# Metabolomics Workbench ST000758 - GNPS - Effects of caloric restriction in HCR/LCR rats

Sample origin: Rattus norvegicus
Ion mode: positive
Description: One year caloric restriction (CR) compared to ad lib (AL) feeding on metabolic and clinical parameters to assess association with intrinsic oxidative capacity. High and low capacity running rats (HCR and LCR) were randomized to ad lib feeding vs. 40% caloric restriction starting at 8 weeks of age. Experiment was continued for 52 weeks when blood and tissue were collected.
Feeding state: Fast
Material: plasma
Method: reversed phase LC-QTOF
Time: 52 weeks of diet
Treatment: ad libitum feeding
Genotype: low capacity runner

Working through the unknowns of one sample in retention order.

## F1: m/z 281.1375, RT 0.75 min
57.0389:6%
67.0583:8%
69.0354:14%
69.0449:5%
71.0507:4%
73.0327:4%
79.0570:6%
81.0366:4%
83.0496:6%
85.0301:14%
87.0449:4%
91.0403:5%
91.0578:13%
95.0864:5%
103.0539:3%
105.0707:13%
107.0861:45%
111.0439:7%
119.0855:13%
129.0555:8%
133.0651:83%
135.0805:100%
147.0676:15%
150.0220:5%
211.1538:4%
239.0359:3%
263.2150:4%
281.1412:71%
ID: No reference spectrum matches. Formula: undetermined. Neutral losses: C6H10O4 to 135.0805, C6H10O5 to 119.0855. Small ions: 129.0555 C6H9O3+, 119.0855 C9H11+, 107.0861 C8H11+, 105.0707 C8H9+, 95.0864 C7H11+, 69.0449 C3H5N2+.

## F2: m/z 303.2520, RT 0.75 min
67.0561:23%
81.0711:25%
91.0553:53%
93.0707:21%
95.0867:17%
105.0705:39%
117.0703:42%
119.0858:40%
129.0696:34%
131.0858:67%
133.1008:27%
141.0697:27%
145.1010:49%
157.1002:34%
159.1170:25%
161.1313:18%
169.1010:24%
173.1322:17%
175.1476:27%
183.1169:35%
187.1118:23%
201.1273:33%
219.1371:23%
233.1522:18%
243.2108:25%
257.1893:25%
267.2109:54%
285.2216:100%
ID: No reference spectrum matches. Formula: undetermined. Small ions: 95.0867 C7H11+, 93.0707 C7H9+, 91.0553 C7H7+, 81.0711 C6H9+. Possible markers: 91.0553 (benzyl or tropylium).

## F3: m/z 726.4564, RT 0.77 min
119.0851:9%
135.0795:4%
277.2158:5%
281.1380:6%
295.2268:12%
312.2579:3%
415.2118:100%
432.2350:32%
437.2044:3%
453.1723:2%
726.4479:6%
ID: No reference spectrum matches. Candidate ion formulas, none certain: C42H64NO9+ 0.14. Small ions: 119.0851 C9H11+.

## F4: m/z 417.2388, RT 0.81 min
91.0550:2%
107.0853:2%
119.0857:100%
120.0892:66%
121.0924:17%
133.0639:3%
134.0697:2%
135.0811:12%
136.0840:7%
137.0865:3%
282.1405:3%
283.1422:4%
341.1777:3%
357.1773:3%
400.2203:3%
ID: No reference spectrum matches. Formula: undetermined. Small ions: 135.0811 C9H11O+, 119.0857 C9H11+.

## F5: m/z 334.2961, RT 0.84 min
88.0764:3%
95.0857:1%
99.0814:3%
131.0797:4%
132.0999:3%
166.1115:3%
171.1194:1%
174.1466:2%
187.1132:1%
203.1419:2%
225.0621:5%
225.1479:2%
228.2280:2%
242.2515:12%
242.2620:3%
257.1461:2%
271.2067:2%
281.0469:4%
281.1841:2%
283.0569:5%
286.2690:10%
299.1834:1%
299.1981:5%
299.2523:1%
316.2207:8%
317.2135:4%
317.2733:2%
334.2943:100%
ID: Composition C18H40NO4+; not identified further. This scan alone may not settle the call.

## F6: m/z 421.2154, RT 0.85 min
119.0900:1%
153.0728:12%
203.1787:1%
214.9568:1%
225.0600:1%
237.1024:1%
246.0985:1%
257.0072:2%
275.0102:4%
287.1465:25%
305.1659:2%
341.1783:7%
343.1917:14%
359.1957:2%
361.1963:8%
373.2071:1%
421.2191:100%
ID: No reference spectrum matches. Candidate ion formulas, none certain: C22H33N2O4S+ 0.08. Neutral losses: C2H4O2 to 361.1963.

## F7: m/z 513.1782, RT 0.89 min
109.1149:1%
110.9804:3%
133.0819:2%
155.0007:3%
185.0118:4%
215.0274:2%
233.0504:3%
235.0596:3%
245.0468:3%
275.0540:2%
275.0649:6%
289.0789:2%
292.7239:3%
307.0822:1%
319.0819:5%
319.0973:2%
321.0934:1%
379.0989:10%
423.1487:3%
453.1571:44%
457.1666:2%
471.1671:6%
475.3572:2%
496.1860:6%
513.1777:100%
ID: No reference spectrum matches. Formula: undetermined. Neutral losses: C2H2O to 471.1671, C2H4O2 to 453.1571.

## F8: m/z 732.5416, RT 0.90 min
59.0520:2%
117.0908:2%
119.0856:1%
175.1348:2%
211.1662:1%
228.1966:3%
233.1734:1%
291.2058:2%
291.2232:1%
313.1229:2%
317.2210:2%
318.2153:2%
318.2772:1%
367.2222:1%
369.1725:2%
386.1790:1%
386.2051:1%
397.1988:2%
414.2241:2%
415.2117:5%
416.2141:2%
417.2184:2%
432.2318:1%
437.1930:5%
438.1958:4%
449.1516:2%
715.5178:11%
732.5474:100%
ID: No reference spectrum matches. Formula: undetermined. Neutral losses: NH3 to 715.5178. Small ions: 119.0856 C9H11+.

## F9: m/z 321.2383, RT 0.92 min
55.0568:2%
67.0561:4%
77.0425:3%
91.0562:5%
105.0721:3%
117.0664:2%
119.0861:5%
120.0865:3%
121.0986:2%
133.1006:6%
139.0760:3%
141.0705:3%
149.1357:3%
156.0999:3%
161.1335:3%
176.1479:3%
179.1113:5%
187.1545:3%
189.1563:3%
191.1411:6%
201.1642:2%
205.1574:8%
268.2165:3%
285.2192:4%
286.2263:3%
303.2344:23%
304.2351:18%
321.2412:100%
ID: Ion formula probably C18H34NaO3+. This ion alone may not settle the call.

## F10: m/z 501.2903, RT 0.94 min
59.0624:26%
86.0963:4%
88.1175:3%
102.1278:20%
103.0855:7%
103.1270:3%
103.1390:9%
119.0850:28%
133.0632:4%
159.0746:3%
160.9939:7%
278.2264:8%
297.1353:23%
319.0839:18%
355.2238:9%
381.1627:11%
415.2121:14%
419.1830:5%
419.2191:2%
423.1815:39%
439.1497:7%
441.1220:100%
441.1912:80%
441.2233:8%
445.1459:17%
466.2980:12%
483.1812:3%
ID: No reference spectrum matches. Formula: undetermined. Small ions: 103.0855 C4H11N2O+, 102.1278 C6H16N+.

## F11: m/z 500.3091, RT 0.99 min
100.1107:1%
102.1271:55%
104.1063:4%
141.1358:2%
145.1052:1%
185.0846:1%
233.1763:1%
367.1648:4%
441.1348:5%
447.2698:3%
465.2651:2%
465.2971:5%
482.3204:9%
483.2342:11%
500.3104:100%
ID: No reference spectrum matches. Formula: undetermined. Small ions: 104.1063 C5H14NO+, 102.1271 C6H16N+.

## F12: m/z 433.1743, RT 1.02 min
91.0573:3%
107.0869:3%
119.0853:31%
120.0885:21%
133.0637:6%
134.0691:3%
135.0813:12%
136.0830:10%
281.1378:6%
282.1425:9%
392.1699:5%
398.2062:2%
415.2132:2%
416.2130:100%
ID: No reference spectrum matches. Formula: undetermined. Small ions: 135.0813 C9H11O+, 119.0853 C9H11+.

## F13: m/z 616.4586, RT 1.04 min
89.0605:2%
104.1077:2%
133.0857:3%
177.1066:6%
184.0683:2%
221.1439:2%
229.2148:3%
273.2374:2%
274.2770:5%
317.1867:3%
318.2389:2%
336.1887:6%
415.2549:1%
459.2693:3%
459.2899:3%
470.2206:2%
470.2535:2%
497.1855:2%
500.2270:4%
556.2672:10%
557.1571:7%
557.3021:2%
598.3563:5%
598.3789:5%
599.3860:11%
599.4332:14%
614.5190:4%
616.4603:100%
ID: Composition C30H66NO11+; not identified further. This scan alone may not settle the call.

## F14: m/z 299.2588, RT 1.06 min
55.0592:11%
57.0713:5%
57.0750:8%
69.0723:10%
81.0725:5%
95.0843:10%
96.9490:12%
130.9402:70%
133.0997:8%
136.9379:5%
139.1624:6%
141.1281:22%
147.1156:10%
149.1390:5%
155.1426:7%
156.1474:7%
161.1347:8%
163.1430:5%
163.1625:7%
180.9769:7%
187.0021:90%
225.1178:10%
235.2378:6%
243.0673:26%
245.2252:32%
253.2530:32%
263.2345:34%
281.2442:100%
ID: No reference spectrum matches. Formula: undetermined. Neutral losses: CH2O2 to 253.2530. Small ions: 141.1281 C9H17O+.

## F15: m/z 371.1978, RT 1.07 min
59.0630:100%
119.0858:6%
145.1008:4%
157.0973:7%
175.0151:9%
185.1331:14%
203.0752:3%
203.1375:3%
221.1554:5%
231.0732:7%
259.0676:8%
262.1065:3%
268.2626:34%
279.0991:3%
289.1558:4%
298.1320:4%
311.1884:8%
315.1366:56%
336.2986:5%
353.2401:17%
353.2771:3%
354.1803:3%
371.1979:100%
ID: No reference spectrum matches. Formula: undetermined. Neutral losses: C4H8 to 315.1366. Small ions: 119.0858 C9H11+.
